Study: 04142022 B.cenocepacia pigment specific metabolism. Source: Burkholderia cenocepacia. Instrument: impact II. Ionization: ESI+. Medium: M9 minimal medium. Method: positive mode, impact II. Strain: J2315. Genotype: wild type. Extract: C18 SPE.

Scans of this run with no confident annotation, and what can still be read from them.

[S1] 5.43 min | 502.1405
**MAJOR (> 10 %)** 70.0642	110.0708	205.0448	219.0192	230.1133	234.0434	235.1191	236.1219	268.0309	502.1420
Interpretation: By mass alone: 110.0708 C5H8N3+, 70.0642 C4H8N+.

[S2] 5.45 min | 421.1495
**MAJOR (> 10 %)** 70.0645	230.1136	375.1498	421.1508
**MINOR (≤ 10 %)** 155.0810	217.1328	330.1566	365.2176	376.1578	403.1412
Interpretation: By mass alone: 155.0810 C7H11N2O2+, 70.0645 C4H8N+.

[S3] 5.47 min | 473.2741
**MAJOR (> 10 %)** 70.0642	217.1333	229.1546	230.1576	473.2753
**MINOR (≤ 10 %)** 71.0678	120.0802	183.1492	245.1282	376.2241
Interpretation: The ion is C25H37N4O5+.

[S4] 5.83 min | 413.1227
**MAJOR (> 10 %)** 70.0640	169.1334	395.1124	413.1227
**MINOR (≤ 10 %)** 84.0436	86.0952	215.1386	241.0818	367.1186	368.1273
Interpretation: Neutral losses: H2O to 395.1124. By mass alone: 169.1334 C9H17N2O+, 84.0436 C4H6NO+.

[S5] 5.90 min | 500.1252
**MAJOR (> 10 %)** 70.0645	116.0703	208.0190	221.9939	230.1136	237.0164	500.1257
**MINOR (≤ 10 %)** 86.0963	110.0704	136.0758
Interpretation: By mass alone: 116.0703 C5H10NO2+, 110.0704 C5H8N3+, 86.0963 C5H12N+, 70.0645 C4H8N+.

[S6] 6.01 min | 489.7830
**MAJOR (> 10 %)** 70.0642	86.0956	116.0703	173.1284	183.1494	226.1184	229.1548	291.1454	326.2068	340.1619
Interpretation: By mass alone: 116.0703 C5H10NO2+, 86.0956 C5H12N+, 70.0642 C4H8N+.

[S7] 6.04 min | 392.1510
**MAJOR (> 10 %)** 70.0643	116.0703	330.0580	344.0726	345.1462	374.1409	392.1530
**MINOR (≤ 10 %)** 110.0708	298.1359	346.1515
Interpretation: Neutral losses: H2O to 374.1409. By mass alone: 116.0703 C5H10NO2+, 110.0708 C5H8N3+, 70.0643 C4H8N+.

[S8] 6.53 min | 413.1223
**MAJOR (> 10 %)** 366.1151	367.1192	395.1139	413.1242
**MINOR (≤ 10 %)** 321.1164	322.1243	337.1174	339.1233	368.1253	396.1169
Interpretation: Formula candidates: C20H18FN4O5+, score 0.33.

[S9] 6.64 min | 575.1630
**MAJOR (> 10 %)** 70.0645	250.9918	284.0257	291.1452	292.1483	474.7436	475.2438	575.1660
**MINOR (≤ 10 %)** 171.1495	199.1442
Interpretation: By mass alone: 70.0645 C4H8N+.

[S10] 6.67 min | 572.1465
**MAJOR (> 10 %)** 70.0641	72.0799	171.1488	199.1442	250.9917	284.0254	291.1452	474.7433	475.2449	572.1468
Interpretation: By mass alone: 171.1488 C9H19N2O+, 72.0799 C4H10N+, 70.0641 C4H8N+.

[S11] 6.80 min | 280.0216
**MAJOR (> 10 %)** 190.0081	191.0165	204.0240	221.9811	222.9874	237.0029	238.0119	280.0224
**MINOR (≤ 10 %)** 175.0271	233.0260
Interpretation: Neutral losses: C2H2O to 238.0119. Formula candidates: C7H10N3O7S+, score 0.14.

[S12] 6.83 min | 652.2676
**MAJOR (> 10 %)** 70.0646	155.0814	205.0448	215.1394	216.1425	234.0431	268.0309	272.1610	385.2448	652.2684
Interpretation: By mass alone: 70.0646 C4H8N+.

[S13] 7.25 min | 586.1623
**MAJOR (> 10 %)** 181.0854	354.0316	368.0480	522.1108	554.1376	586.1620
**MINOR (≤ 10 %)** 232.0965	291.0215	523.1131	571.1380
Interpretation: Unassigned.

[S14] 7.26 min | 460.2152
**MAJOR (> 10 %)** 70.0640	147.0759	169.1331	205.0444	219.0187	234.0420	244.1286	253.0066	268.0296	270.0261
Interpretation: By mass alone: 169.1331 C9H17N2O+, 147.0759 C5H11N2O3+.

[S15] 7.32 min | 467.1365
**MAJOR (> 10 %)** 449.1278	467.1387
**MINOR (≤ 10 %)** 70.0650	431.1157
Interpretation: Tentative composition C23H23N4O5S+.

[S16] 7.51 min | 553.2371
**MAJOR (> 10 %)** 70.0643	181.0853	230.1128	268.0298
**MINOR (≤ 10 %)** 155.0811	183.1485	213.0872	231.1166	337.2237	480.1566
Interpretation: By mass alone: 155.0811 C7H11N2O2+, 70.0643 C4H8N+. Formula candidates: C26H37N2O11+, score 0.22.

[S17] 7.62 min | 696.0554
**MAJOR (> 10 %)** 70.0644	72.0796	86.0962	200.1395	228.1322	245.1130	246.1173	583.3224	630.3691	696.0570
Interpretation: By mass alone: 86.0962 C5H12N+, 70.0644 C4H8N+.

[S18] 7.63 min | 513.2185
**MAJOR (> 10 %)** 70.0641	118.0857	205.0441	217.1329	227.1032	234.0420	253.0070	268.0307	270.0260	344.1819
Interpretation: By mass alone: 118.0857 C5H12NO2+, 70.0641 C4H8N+. Formula candidates: C25H34N2NaO8+, score 0.34.

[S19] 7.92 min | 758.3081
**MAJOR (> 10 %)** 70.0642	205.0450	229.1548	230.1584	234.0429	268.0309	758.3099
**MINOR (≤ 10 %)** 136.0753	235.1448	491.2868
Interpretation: Formula candidates: C35H49N3NaO14+, score 0.52. Top candidate: [M+Na]+ of C35H49N3O14. If C35H49N3NaO14+: fragments: 268.0309 C11H7N3NaO4+, 229.1548 C14H22NaO+, 205.0450 C6H9N2O6+, 136.0753 C8H10NO+, 70.0642 C4H8N+.

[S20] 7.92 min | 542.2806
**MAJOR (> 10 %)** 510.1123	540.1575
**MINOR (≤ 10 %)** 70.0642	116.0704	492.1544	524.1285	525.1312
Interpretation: By mass alone: 116.0704 C5H10NO2+, 70.0642 C4H8N+.

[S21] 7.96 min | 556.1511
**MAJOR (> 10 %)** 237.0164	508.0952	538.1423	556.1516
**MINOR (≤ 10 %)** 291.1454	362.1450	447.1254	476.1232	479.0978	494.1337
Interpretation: Formula candidates: C30H26N3O6S+, score 0.24.

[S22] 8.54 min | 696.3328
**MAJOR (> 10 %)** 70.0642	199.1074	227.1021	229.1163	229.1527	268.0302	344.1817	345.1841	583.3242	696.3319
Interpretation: By mass alone: 70.0642 C4H8N+.

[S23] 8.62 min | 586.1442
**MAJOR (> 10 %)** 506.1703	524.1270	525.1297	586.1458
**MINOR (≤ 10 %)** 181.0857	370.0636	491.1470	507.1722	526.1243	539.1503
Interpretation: Formula candidates: C25H29N3NaO10S+, score 0.15.

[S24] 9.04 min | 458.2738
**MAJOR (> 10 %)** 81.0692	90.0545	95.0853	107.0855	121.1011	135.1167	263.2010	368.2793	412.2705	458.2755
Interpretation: By mass alone: 135.1167 C10H15+, 121.1011 C9H13+, 107.0855 C8H11+, 95.0853 C7H11+, 90.0545 C3H8NO2+, 81.0692 C6H9+.

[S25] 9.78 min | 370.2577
**MAJOR (> 10 %)** 90.0545 [C3H8NO2+]	91.0540 [C7H7+]	93.0695 [C7H9+]	107.0853 [C8H11+]	121.1008 [C9H13+]	147.1167 [C11H15+]	263.2015	334.2386	352.2489	353.2512
Interpretation: The ion is C20H36NO5+. Confidence 0.99.

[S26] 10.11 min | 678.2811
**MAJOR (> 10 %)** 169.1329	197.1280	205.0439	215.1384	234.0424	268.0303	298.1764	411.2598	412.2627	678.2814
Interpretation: By mass alone: 169.1329 C9H17N2O+.

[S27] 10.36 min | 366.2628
**MAJOR (> 10 %)** 81.0689 [C6H9+]	90.0538 [C3H8NO2+]	93.0693 [C7H9+]	95.0850 [C7H11+]	107.0853 [C8H11+]	121.1010 [C9H13+]	135.1166 [C10H15+]	277.2166	348.2524 [C21H34NO3+]	366.2635 [C21H36NO4+ (precursor)]
Interpretation: The ion is C21H36NO4+. Confidence 0.99.

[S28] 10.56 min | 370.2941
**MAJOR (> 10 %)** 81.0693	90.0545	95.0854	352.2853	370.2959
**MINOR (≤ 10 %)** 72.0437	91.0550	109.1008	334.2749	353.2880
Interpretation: By mass alone: 109.1008 C8H13+, 95.0854 C7H11+, 90.0545 C3H8NO2+, 81.0693 C6H9+, 72.0437 C3H6NO+.
